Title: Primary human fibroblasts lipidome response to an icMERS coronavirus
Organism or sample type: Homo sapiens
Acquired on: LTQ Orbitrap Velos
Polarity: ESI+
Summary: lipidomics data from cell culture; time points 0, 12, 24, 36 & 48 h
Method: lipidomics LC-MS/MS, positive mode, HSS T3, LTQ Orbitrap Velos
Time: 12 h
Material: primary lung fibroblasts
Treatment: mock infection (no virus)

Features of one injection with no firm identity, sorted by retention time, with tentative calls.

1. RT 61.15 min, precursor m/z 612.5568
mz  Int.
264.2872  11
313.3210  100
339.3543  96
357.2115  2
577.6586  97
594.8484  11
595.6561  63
Tentative composition C37H74NO5+. A better scan would help confirm this. Much of the strong signal is not assigned to this ion.

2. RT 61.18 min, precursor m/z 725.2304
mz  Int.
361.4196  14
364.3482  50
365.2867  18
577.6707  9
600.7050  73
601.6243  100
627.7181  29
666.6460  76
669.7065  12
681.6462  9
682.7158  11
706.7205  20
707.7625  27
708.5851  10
Tentative composition C33H41O18+. Much of the strong signal is not assigned to this ion.

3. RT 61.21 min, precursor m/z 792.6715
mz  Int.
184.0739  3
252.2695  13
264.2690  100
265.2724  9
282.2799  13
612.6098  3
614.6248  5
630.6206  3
Likely the lipid HexCer 42:2;O2 (C48H91NO8, [M+H-H2O]+). (p = 0.81).
Annotated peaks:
- m/z 252.2695 C17H34N+
- m/z 264.2690 C18H34N+
- m/z 282.2799 C18H36NO+
- m/z 614.6248 C42H80NO+
